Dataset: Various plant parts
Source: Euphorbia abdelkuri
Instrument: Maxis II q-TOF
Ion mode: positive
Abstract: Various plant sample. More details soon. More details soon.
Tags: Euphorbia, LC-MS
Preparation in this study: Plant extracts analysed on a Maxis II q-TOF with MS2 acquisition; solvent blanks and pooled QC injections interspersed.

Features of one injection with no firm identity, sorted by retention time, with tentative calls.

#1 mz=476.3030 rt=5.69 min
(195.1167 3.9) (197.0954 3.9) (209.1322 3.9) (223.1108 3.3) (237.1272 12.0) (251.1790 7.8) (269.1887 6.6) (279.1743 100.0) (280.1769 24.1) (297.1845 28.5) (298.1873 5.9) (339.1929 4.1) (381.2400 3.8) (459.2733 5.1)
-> Unassigned.

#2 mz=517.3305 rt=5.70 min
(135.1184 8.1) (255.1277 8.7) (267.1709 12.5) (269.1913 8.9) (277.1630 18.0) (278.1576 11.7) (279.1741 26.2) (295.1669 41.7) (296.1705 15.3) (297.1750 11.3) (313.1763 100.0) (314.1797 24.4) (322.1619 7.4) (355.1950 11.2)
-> Ion formula probably C29H50KO5+. This ion alone may not settle the call.
Fragment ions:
135.1184: C10H15+
269.1913: C19H25O+
313.1763: C15H30KO4+

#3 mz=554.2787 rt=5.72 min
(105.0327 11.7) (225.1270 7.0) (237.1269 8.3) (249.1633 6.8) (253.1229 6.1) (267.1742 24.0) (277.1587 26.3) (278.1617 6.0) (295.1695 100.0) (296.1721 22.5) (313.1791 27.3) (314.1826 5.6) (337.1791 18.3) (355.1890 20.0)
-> C31H40NO8+; most likely C31H36O8 as [M+NH4]+. No structure assigned. Class: Prenol lipids.
Fragment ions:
105.0327: C7H5O+
225.1270: C16H17O+
237.1269: C17H17O+
249.1633: C19H21+
253.1229: C17H17O2+
267.1742: C19H23O+
277.1587: C20H21O+
313.1791: C20H25O3+
337.1791: C22H25O3+
355.1890: C22H27O4+ (loss of C9H13NO4)

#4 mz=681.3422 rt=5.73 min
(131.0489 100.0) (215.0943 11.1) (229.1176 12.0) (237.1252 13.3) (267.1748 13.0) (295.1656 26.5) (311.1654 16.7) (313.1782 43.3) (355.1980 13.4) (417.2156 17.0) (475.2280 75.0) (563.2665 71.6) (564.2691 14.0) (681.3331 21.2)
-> Ion formula probably C37H49N2O10+. This ion alone may not settle the call.
Fragment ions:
131.0489: C9H7O+
229.1176: C10H17N2O4+
267.1748: C19H23O+
311.1654: C20H23O3+
563.2665: C33H39O8+ (loss of C4H10N2O2)
681.3331: precursor

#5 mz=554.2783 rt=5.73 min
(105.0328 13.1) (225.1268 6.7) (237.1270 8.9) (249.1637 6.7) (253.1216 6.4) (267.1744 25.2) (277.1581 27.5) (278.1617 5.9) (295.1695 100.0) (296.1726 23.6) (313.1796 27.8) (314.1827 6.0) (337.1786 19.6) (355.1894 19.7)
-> C31H40NO8+; most likely C31H36O8 as [M+NH4]+. No structure assigned.
Fragment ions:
105.0328: C7H5O+
225.1268: C16H17O+
237.1270: C17H17O+
249.1637: C19H21+
253.1216: C17H17O2+
267.1744: C19H23O+
277.1581: C20H21O+
313.1796: C20H25O3+
337.1786: C22H25O3+
355.1894: C22H27O4+ (loss of C9H13NO4)

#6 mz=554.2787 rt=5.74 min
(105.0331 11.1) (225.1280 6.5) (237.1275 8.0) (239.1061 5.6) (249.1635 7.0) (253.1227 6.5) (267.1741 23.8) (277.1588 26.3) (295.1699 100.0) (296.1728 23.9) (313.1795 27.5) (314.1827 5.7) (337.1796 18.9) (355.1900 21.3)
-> C31H40NO8+; most likely C31H36O8 as [M+NH4]+. No structure assigned. Class: Prenol lipids.
Fragment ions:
105.0331: C7H5O+
225.1280: C16H17O+
237.1275: C17H17O+
239.1061: C16H15O2+
249.1635: C19H21+
253.1227: C17H17O2+
267.1741: C19H23O+
277.1588: C20H21O+
313.1795: C20H25O3+
337.1796: C22H25O3+
355.1900: C22H27O4+ (loss of C9H13NO4)

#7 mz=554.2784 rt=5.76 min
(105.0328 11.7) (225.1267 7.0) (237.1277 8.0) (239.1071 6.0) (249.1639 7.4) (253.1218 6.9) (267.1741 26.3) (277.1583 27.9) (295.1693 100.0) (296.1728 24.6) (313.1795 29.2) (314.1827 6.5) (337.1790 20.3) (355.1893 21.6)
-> C31H40NO8+; most likely C31H36O8 as [M+NH4]+. No structure assigned.
Fragment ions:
105.0328: C7H5O+
225.1267: C16H17O+
237.1277: C17H17O+
239.1071: C16H15O2+
249.1639: C19H21+
253.1218: C17H17O2+
267.1741: C19H23O+
277.1583: C20H21O+
313.1795: C20H25O3+
337.1790: C22H25O3+
355.1893: C22H27O4+ (loss of C9H13NO4)

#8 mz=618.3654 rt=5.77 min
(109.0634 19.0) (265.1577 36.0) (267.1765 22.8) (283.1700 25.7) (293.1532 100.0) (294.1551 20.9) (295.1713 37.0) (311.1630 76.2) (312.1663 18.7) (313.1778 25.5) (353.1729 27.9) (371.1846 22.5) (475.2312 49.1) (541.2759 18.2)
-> Candidate ion formulas, none certain: C34H52NO9+, score 0.16.

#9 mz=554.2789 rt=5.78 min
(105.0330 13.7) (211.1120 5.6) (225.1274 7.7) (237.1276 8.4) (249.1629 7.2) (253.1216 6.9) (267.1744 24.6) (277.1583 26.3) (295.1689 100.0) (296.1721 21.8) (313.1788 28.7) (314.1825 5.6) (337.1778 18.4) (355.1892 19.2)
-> C31H40NO8+; most likely C31H36O8 as [M+NH4]+. No structure assigned. Class: Prenol lipids.
Fragment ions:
105.0330: C7H5O+
211.1120: C15H15O+
225.1274: C16H17O+
237.1276: C17H17O+
249.1629: C19H21+
253.1216: C17H17O2+
267.1744: C19H23O+
277.1583: C20H21O+
313.1788: C20H25O3+
337.1778: C22H25O3+
355.1892: C22H27O4+ (loss of C9H13NO4)

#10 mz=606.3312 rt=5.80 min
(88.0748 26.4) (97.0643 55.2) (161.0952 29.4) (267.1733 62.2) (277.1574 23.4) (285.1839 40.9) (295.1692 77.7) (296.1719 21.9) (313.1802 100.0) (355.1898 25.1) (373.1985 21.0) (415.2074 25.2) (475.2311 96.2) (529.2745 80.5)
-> Ion formula probably C32H48NO10+. Class: Prenol lipids. This scan alone may not settle the call.
Fragment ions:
97.0643: C6H9O+
161.0952: C11H13O+
267.1733: C19H23O+
277.1574: C20H21O+
285.1839: C19H25O2+
313.1802: C20H25O3+
355.1898: C22H27O4+
373.1985: C22H29O5+
415.2074: C24H31O6+ (loss of C8H17NO4)
475.2311: C26H35O8+ (loss of C6H13NO2)
529.2745: C30H41O8+ (loss of C2H7NO2)

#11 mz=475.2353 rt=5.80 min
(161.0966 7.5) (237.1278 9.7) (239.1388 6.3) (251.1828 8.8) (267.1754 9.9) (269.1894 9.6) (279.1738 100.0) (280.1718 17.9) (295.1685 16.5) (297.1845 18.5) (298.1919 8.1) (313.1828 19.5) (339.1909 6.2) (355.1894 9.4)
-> Ion formula probably C26H35O8+. Class: Prenol lipids.
Fragment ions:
161.0966: C11H13O+
237.1278: C17H17O+
251.1828: C12H27O5+
267.1754: C19H23O+
269.1894: C19H25O+
279.1738: C20H23O+ (loss of C6H12O7)
297.1845: C20H25O2+ (loss of C6H10O6)
339.1909: C22H27O3+ (loss of C4H8O5)
355.1894: C22H27O4+ (loss of C4H8O4)

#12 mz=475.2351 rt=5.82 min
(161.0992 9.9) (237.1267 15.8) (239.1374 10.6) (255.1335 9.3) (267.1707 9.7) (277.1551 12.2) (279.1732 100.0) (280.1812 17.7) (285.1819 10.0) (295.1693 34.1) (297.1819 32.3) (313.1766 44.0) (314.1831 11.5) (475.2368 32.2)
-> Ion formula probably C26H35O8+. Class: Prenol lipids.
Fragment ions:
237.1267: C17H17O+
267.1707: C19H23O+
277.1551: C20H21O+ (loss of C6H14O7)
279.1732: C20H23O+ (loss of C6H12O7)
285.1819: C19H25O2+ (loss of C7H10O6)
297.1819: C20H25O2+ (loss of C6H10O6)
313.1766: C20H25O3+ (loss of C6H10O5)
475.2368: precursor

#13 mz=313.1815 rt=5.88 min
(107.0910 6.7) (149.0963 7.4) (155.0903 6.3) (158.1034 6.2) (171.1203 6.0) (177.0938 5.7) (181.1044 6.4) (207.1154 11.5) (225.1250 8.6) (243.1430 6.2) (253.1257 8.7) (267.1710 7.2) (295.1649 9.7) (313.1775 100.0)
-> Ion formula probably C20H25O3+.

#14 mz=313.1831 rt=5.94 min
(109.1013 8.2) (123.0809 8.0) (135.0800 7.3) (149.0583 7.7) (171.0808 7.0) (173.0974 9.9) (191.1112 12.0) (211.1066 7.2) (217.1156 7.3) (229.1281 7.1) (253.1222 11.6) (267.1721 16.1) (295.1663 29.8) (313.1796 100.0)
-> Ion formula probably C20H25O3+. This scan alone may not settle the call.
Fragment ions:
109.1013: C8H13+
123.0809: C8H11O+ (loss of C12H14O2)
135.0800: C9H11O+ (loss of C11H14O2)
149.0583: C9H9O2+ (loss of C11H16O)
171.0808: C12H11O+ (loss of C8H14O2)
173.0974: C12H13O+ (loss of C8H12O2)
253.1222: C17H17O2+ (loss of C3H8O)
267.1721: C19H23O+ (loss of CH2O2)
313.1796: precursor

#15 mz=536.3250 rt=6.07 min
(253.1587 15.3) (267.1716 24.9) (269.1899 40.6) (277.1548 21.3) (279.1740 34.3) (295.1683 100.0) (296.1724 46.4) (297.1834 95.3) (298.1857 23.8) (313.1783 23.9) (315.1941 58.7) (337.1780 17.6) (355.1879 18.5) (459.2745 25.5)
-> Ion formula probably C29H46NO8+. This scan alone may not settle the call.
Fragment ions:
253.1587: C18H21O+
267.1716: C19H23O+
269.1899: C19H25O+
277.1548: C20H21O+
279.1740: C20H23O+
297.1834: C20H25O2+
313.1783: C20H25O3+
315.1941: C20H27O3+
459.2745: C27H39O6+ (loss of C2H7NO2)

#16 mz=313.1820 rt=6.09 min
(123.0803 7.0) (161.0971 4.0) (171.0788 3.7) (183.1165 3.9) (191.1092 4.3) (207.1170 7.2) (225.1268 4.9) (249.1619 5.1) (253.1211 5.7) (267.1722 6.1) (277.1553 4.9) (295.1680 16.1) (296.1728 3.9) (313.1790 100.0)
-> Ion formula probably C20H25O3+.
Fragment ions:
123.0803: C8H11O+ (loss of C12H14O2)
161.0971: C11H13O+ (loss of C9H12O2)
171.0788: C12H11O+ (loss of C8H14O2)
183.1165: C14H15+ (loss of C6H10O3)
207.1170: C16H15+ (loss of C4H10O3)
225.1268: C16H17O+ (loss of C4H8O2)
249.1619: C19H21+ (loss of CH2O2 + H2O)
253.1211: C17H17O2+ (loss of C3H8O)
267.1722: C19H23O+ (loss of CH2O2)
277.1553: C20H21O+ (loss of 2 H2O)
313.1790: precursor

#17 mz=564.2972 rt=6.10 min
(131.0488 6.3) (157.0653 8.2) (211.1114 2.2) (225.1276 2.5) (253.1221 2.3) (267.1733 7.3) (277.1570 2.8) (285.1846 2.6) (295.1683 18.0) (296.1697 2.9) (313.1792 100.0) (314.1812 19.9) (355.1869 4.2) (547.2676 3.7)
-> Ion formula probably C33H42NO7+.
Fragment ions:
131.0488: C9H7O+
157.0653: C11H9O+
267.1733: C19H23O+
313.1792: C20H25O3+
355.1869: C22H27O4+

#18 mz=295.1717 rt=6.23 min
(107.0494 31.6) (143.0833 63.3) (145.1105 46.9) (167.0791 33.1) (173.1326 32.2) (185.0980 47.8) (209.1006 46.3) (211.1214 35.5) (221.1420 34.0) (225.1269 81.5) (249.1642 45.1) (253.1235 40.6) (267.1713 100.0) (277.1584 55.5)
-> Ion formula probably C20H23O2+. This scan alone may not settle the call.

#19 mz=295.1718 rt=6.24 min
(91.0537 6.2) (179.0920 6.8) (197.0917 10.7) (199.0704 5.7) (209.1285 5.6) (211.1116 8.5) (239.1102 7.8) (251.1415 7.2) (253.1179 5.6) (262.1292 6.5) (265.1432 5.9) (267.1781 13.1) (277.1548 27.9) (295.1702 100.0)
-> Ion formula probably C20H23O2+. This scan alone may not settle the call.

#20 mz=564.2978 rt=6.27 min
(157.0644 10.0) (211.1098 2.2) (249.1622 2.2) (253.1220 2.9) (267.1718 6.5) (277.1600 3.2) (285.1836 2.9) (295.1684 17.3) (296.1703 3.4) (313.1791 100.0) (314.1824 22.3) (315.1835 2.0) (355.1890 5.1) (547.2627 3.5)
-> Ion formula probably C33H42NO7+.
Fragment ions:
157.0644: C11H9O+
267.1718: C19H23O+
313.1791: C20H25O3+
355.1890: C22H27O4+

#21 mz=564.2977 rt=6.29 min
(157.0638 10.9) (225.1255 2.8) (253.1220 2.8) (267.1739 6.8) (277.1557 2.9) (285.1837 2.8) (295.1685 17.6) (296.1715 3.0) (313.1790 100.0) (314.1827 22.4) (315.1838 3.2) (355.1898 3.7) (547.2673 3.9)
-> Ion formula probably C33H42NO7+.
Fragment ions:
157.0638: C11H9O+
267.1739: C19H23O+
313.1790: C20H25O3+

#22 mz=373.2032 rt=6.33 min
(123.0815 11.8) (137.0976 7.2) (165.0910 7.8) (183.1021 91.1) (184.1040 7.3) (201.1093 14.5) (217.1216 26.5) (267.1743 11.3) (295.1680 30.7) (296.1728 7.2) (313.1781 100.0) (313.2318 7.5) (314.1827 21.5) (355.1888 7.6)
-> Ion formula probably C20H30NaO5+.
Fragment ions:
123.0815: C8H11O+
137.0976: C9H13O+
165.0910: C10H13O2+
183.1021: C10H15O3+ (loss of C10H15NaO2)
201.1093: C8H18NaO4+ (loss of C12H12O)
355.1888: C20H28NaO4+ (loss of H2O)

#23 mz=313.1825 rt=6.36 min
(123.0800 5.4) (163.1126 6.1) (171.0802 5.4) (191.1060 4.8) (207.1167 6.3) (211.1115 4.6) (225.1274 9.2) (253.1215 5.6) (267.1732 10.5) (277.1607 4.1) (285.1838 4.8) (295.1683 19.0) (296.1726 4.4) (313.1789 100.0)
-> Ion formula probably C20H25O3+.
Fragment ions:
123.0800: C8H11O+ (loss of C12H14O2)
163.1126: C11H15O+ (loss of C9H10O2)
171.0802: C12H11O+ (loss of C8H14O2)
191.1060: C12H15O2+ (loss of C8H10O)
207.1167: C16H15+ (loss of C4H10O3)
211.1115: C15H15O+ (loss of C5H10O2)
225.1274: C16H17O+ (loss of C4H8O2)
253.1215: C17H17O2+ (loss of C3H8O)
267.1732: C19H23O+ (loss of CH2O2)
277.1607: C20H21O+ (loss of 2 H2O)
285.1838: C19H25O2+ (loss of CO)
313.1789: precursor

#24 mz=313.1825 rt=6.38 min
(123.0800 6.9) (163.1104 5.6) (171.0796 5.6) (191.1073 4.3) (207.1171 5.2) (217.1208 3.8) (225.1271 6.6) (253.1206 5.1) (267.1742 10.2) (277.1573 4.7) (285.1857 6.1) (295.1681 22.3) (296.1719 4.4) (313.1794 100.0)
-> Ion formula probably C20H25O3+.
Fragment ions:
123.0800: C8H11O+ (loss of C12H14O2)
163.1104: C11H15O+ (loss of C9H10O2)
171.0796: C12H11O+ (loss of C8H14O2)
191.1073: C12H15O2+ (loss of C8H10O)
207.1171: C16H15+ (loss of C4H10O3)
217.1208: C14H17O2+ (loss of C6H8O)
225.1271: C16H17O+ (loss of C4H8O2)
253.1206: C17H17O2+ (loss of C3H8O)
267.1742: C19H23O+ (loss of CH2O2)
277.1573: C20H21O+ (loss of 2 H2O)
285.1857: C19H25O2+ (loss of CO)
313.1794: precursor

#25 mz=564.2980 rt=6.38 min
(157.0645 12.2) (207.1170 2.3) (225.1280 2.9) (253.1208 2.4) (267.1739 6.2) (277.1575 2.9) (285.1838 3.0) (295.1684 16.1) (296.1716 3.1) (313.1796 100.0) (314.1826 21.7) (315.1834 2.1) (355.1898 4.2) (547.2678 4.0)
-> Ion formula probably C33H42NO7+.
Fragment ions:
157.0645: C11H9O+
267.1739: C19H23O+
313.1796: C20H25O3+
355.1898: C22H27O4+

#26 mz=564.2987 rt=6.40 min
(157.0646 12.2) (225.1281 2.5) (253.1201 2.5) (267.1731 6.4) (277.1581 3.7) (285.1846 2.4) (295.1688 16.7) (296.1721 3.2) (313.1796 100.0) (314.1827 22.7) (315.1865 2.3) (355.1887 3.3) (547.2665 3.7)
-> Ion formula probably C33H42NO7+.
Fragment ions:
157.0646: C11H9O+
267.1731: C19H23O+
313.1796: C20H25O3+

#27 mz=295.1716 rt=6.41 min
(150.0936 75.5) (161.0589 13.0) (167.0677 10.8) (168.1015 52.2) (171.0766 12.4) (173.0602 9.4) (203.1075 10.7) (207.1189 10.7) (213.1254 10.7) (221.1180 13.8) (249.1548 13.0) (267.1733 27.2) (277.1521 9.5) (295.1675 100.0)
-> Ion formula probably C20H23O2+. This scan alone may not settle the call.

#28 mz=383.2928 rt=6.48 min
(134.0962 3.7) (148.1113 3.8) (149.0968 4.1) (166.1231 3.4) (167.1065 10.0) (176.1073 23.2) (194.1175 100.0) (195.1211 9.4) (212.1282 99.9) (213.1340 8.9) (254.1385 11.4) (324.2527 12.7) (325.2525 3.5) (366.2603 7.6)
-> Ion formula probably C21H39N2O4+.
Fragment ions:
149.0968: C10H13O+
167.1065: C10H15O2+
176.1073: C11H14NO+
194.1175: C11H16NO2+ (loss of C10H23NO2)
212.1282: C11H18NO3+ (loss of C10H21NO)
254.1385: C13H20NO4+ (loss of C8H19N)
324.2527: C19H34NO3+ (loss of C2H5NO)
366.2603: C21H36NO4+ (loss of NH3)

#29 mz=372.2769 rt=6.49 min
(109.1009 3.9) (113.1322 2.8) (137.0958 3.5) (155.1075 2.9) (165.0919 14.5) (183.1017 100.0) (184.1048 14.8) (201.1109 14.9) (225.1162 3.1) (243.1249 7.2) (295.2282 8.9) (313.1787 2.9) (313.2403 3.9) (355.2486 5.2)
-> Candidate ion formulas, none certain: C20H38NO5+, score 0.41.
